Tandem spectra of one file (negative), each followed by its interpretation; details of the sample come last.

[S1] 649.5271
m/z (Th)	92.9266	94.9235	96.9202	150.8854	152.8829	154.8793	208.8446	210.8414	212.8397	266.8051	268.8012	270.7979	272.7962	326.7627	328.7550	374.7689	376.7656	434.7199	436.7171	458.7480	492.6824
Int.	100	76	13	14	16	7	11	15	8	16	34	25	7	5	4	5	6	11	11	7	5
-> Reads as inorganic or metal-containing ion. Observed at 1.2 min. Energy setting: 30.

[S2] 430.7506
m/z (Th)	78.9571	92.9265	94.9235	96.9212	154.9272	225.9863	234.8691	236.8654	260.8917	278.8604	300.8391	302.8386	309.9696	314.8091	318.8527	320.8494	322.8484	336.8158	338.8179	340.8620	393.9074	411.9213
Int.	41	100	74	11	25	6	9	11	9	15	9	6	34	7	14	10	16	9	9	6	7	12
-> Reads as inorganic or metal-containing ion. Observed at 1.2 min. Energy setting: 30.

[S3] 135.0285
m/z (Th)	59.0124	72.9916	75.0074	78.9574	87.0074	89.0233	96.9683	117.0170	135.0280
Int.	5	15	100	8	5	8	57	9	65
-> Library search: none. No confident formula. Precursor loses C2H4O2 to 75.0074. Observed at 1.2 min. Energy setting: 30.

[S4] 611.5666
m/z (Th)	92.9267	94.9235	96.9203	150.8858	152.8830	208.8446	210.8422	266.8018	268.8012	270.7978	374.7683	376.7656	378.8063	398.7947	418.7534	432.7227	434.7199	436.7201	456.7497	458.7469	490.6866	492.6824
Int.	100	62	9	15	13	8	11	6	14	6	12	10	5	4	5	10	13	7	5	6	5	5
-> Reads as inorganic or metal-containing ion. Observed at 1.2 min. Energy setting: 30.

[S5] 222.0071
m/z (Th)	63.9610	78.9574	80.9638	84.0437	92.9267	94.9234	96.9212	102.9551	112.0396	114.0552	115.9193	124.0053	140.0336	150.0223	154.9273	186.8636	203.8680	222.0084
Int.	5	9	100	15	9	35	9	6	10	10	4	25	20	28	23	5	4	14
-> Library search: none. No confident formula. Observed at 1.3 min. Energy setting: 30.

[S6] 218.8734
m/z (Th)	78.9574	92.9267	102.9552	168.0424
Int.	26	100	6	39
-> Reads as inorganic or metal-containing ion. Observed at 1.2 min. Energy setting: 30.

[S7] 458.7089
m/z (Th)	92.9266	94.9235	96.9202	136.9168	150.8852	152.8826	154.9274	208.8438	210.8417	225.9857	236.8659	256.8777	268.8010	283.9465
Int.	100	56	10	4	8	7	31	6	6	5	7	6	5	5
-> Reads as inorganic or metal-containing ion. Observed at 1.2 min. Energy setting: 30.

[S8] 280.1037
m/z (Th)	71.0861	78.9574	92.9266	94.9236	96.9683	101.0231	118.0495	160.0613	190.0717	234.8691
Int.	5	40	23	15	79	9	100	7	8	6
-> Ion formula probably C10H18NO8-. Some main peaks are unassigned, so the spectrum may be mixed. Observed at 1.3 min. Energy setting: 30.

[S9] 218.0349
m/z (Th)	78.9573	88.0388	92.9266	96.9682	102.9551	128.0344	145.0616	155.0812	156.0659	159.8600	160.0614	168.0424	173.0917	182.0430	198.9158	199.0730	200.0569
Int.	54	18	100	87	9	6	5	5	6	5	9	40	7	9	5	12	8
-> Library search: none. No confident formula. Observed at 1.3 min. Energy setting: 30.

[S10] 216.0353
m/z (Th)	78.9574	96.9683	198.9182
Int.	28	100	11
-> Reads as inorganic or metal-containing ion. Observed at 1.3 min. Energy setting: 30.

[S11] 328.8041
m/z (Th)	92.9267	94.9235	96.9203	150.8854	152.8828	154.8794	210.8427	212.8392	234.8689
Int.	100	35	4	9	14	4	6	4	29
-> Reads as inorganic or metal-containing ion. Observed at 1.4 min. Energy setting: 30.

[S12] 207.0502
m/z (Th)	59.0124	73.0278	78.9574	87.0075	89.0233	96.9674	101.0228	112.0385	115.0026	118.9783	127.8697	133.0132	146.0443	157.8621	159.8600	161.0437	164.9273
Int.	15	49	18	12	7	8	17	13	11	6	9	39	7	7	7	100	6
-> Ion formula probably C7H11O7-. Observed at 1.4 min. Energy setting: 30.
Peak assignments: 59.0124 C2H3O2- (loss of C5H8O5); 87.0075 C3H3O3- (loss of C4H8O4); 89.0233 C3H5O3- (loss of C4H6O4); 101.0228 C4H5O3- (loss of C3H6O4); 115.0026 C4H3O4- (loss of C3H8O3); 133.0132 C4H5O5- (loss of C3H6O2); 161.0437 C6H9O5- (loss of CH2O2)

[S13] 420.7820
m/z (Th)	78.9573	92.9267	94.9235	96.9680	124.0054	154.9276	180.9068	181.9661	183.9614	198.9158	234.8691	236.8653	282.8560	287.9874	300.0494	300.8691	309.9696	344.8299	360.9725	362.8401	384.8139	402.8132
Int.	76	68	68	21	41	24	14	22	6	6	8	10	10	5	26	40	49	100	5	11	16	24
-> Reads as inorganic or metal-containing ion. Observed at 1.2 min. Energy setting: 30.

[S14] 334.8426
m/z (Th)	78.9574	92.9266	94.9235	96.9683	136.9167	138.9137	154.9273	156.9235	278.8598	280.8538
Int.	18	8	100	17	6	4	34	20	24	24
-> Reads as inorganic or metal-containing ion. Observed at 1.3 min. Energy setting: 30.

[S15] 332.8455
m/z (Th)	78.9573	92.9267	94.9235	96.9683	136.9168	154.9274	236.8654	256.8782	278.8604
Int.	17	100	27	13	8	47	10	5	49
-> Reads as inorganic or metal-containing ion. Observed at 1.3 min. Energy setting: 30.

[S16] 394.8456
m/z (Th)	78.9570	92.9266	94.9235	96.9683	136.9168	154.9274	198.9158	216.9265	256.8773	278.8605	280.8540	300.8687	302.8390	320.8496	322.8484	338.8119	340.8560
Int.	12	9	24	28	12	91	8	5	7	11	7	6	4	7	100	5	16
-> Reads as inorganic or metal-containing ion. Observed at 1.3 min. Energy setting: 30.

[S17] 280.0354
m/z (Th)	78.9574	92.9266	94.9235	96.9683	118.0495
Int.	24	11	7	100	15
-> Reads as inorganic or metal-containing ion. Observed at 1.2 min. Energy setting: 30.

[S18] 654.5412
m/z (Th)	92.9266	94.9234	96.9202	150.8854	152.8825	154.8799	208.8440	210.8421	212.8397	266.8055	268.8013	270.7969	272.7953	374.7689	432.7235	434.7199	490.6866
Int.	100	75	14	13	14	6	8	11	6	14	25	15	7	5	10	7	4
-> Reads as inorganic or metal-containing ion. Observed at 1.2 min. Energy setting: 30.

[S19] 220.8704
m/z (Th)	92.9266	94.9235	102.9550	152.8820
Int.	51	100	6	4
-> Reads as inorganic or metal-containing ion. Observed at 1.2 min. Energy setting: 30.

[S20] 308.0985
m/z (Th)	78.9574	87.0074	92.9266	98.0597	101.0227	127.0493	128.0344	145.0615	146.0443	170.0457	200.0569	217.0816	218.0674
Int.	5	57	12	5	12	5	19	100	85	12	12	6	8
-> Ion C11H18NO9-, likely [M-H]- of C11H19NO9; structure open. Likely class: Carboxylic acids and derivatives. Observed at 1.2 min. Energy setting: 30.
Chance of each structure for C11H19NO9 [M-H]-: N-acetylneuraminate, CC(=O)NC1C(O)CC(O)(C(=O)O)OC1C(O)C(O)CO: 0.30; NC(CCC(=O)O)C(=O)OC(C=O)C(O)C(O)C(O)CO: 0.11; NC(CCC(=O)O)C(=O)OCC(O)C(O)C(O)C(O)C=O: 0.09; NC(CCC(=O)OC(C=O)C(O)C(O)C(O)CO)C(=O)O: 0.04; not listed: 0.46
Peak assignments: 87.0074 C3H3O3-; 98.0597 C5H8NO-; 101.0227 C4H5O3-; 128.0344 C5H6NO3- (loss of C6H12O6); 146.0443 C5H8NO4- (loss of C6H10O5)

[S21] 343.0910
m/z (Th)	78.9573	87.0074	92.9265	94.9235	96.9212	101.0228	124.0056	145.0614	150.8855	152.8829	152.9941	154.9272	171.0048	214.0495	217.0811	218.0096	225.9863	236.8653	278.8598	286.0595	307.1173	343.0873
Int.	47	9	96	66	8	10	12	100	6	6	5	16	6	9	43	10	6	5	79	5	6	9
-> Ion formula probably C11H20ClN2O8-. This ion alone may not settle the call. Some main peaks are unassigned, so the spectrum may be mixed. The spectrum may be mixed. Observed at 1.3 min. Energy setting: 30.

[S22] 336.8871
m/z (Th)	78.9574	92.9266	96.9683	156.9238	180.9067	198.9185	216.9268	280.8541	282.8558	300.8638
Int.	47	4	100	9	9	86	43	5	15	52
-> Reads as inorganic or metal-containing ion. Observed at 1.3 min. Energy setting: 30.

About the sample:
Source: Homo sapiens
Acquired on: Agilent 6545 QTOF
Sample metadata: strain: MDA-MB-231; extract: 80% methanol; genotype: KDM2B knockdown (shKDM2B); material: breast cancer cells; chromatography: Reversed phase; Agilent InfityLab Poroshell 120 SB-C18 (100 x 2.1mm, 2.7um)
Data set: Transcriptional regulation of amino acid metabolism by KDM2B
